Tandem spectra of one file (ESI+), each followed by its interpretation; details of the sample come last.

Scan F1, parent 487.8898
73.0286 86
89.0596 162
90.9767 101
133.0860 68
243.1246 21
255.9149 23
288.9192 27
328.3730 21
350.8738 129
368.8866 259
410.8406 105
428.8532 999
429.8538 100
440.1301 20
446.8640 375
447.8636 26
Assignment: Reads as inorganic or metal-containing ion. Confidence 0.80. Observed at 3.7 min.

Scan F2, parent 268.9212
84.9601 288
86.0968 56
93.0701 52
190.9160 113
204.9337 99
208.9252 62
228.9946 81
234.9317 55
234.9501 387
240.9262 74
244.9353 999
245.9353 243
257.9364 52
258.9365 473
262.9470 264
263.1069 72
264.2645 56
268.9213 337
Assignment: Reads as inorganic or metal-containing ion. Confidence 0.80. Observed at 3.7 min.

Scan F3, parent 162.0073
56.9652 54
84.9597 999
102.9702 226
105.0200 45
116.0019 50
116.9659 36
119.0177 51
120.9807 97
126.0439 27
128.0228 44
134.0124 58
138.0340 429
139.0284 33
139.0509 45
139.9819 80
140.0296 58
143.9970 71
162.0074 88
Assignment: Reads as metal adduct ion. Confidence 0.64. Observed at 3.7 min.

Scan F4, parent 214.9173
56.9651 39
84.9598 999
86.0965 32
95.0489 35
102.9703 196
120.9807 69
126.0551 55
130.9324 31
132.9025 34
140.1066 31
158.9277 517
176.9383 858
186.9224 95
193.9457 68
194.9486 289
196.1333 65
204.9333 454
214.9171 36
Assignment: Reads as inorganic or metal-containing ion. Confidence 0.80. Observed at 3.7 min.

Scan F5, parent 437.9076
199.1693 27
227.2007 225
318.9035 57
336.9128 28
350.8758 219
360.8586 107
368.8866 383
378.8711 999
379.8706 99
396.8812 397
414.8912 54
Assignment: Reads as inorganic or metal-containing ion. Confidence 0.80. Observed at 3.7 min.

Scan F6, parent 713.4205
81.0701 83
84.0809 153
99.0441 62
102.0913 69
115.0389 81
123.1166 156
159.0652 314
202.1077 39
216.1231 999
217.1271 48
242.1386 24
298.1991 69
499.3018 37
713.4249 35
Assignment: Assigned ions: 216.1231 C10H18NO4+, 159.0652 C7H11O4+, 123.1166 C9H15+, 84.0809 C5H10N+. Best ion formula, uncertain: C36H61N2O12+. Confidence 0.67. Observed at 3.7 min.

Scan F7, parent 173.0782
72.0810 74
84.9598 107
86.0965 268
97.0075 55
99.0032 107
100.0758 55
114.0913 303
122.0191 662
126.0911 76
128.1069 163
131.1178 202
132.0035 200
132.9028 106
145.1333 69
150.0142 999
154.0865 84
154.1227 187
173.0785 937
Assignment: By mass alone: 100.0758 C5H10NO+. Observed at 3.7 min.

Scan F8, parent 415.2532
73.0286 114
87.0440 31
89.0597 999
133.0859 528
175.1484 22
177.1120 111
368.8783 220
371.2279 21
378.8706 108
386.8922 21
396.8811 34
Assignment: Tentatively Nonaethylene glycol, OCCOCCOCCOCCOCCOCCOCCOCCOCCO (C18H38O10, [M+H]+). Likely class: Organooxygen compounds. Confidence 0.60. Observed at 3.7 min.
Structure candidates for C18H38O10 [M+H]+, most likely first: Nonaethylene glycol, OCCOCCOCCOCCOCCOCCOCCOCCOCCO 0.60; not listed 0.40

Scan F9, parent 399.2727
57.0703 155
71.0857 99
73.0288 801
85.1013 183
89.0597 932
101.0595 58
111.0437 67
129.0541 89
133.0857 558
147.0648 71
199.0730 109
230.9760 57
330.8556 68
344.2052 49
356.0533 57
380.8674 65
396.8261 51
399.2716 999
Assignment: C22H39O6+; most likely C22H38O6 as [M+H]+. No structure assigned. A better scan would help confirm this. Confidence 0.84. Observed at 3.7 min.

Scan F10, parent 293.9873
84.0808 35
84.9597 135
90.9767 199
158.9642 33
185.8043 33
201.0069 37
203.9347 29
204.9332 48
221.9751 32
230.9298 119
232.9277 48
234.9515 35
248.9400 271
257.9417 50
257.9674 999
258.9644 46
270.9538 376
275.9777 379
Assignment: Reads as inorganic or metal-containing ion. Confidence 0.80. Observed at 3.8 min.

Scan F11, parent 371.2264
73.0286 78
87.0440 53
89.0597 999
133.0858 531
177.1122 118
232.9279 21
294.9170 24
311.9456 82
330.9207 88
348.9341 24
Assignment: Peaks explained: 177.1122 C8H17O4+, 133.0858 C6H13O3+, 89.0597 C4H9O2+. Likely Octaethylene glycol, OCCOCCOCCOCCOCCOCCOCCOCCO (C16H34O9, [M+H]+). Likely class: Organooxygen compounds. Confidence 0.90. Observed at 3.8 min.
Structure candidates for C16H34O9 [M+H]+, most likely first: Octaethylene glycol, OCCOCCOCCOCCOCCOCCOCCOCCO 0.90; not listed 0.10

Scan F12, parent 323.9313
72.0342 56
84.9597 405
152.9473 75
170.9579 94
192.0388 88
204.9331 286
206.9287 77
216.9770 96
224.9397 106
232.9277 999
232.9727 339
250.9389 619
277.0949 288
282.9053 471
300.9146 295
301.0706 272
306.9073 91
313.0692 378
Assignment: Reads as inorganic or metal-containing ion. Confidence 0.80. Observed at 3.8 min.

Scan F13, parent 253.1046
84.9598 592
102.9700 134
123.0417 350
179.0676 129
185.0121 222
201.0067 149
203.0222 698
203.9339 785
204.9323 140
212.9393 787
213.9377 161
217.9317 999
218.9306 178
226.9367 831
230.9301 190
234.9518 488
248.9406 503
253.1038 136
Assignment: Best ion formula, uncertain: C11H18NaO5+. This spectrum alone may not be enough to confirm it. Some main peaks are unassigned, so the spectrum may be mixed. Observed at 3.8 min.

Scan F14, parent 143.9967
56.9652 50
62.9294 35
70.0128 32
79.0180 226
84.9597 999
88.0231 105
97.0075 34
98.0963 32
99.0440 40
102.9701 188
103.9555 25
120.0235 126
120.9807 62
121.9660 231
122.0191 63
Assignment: Reads as inorganic or metal-containing ion. Confidence 0.80. Observed at 3.8 min.

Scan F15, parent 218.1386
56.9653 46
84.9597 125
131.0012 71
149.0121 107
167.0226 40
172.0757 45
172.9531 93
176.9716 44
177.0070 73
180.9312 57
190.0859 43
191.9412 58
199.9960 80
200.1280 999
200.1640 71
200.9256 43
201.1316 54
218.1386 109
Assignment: Losses from the precursor: H2O to 200.1280. Best ion formula, uncertain: C10H20NO4+. Confidence 0.86. Observed at 3.8 min.

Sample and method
Acquired on: Q Exactive
Study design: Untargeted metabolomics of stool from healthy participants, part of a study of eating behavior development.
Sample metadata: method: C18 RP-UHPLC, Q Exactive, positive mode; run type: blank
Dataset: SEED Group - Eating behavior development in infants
